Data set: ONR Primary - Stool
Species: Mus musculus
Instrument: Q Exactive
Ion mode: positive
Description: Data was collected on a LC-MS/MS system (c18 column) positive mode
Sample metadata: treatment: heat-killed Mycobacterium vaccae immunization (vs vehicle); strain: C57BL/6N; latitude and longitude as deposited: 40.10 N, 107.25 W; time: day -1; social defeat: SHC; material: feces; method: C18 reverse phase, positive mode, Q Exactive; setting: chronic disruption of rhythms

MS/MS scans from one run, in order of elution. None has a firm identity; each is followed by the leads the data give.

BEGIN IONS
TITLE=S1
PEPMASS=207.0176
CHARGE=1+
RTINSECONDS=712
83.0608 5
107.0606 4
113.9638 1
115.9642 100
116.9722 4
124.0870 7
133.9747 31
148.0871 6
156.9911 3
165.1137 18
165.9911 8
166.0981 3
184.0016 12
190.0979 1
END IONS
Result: No annotation.

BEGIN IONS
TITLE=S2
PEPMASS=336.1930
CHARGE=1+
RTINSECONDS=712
124.0871 13 C6H10N3+
129.9569 5
213.1136 27 C12H13N4+
276.1761 6
336.1924 100 C18H22N7+ (precursor)
END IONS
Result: Ion C18H22N7+, likely [M+H]+ of C18H21N7; structure open. Confidence 0.81.
Ranked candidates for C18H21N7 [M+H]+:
CC1=CC(C)=NC2N=C(CCc3nc(-c4cccnc4)cn3C)NN12: 0.09
Cc1cc(NCCCc2nn3c(C)cc(C)nc3c2C#N)nc(C)n1: 0.06
other: 0.85

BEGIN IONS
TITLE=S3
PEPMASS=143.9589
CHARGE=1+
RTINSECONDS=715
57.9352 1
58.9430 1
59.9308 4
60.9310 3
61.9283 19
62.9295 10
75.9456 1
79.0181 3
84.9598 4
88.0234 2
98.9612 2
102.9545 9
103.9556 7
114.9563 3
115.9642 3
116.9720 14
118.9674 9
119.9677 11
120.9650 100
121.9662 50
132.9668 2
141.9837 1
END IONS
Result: Reads as inorganic or metal-containing ion. Confidence 0.80.

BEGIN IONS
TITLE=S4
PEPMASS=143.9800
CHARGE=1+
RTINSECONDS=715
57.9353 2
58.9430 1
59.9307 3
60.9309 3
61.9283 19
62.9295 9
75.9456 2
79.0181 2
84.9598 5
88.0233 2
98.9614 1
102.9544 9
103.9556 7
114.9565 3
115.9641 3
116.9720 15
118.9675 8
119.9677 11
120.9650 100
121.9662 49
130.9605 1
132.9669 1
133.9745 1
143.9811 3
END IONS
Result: Reads as inorganic or metal-containing ion. Confidence 0.80.

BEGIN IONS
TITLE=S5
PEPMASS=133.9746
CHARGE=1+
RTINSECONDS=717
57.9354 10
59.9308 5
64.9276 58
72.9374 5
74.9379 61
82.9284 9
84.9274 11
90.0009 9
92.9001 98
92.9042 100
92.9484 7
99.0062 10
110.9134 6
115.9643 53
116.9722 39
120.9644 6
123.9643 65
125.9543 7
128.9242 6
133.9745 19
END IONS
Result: Reads as inorganic or metal-containing ion. Confidence 0.80.

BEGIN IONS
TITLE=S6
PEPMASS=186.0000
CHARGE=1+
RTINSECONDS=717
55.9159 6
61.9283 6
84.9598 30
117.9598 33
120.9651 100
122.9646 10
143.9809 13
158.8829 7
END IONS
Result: Reads as inorganic or metal-containing ion. Confidence 0.65.

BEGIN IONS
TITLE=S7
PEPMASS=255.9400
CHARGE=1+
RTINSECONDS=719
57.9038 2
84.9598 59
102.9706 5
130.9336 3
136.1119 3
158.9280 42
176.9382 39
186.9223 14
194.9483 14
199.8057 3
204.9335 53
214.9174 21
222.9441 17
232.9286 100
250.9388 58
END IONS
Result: Reads as inorganic or metal-containing ion. Confidence 0.80.

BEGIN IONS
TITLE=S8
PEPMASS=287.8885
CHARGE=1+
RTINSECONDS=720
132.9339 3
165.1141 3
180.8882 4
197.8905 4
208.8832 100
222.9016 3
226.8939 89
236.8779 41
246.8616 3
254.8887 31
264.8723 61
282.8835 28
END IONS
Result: Reads as inorganic or metal-containing ion. Confidence 0.80.

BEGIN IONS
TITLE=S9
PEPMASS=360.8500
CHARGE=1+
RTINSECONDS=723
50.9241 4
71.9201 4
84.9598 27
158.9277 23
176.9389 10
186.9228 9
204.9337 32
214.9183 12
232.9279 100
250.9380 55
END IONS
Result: Reads as inorganic or metal-containing ion. Confidence 0.80.

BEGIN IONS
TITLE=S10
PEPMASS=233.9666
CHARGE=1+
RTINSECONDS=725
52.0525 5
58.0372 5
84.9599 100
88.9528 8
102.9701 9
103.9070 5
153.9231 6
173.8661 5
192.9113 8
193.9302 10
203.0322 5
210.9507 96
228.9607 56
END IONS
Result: Reads as inorganic or metal-containing ion. Confidence 0.80.
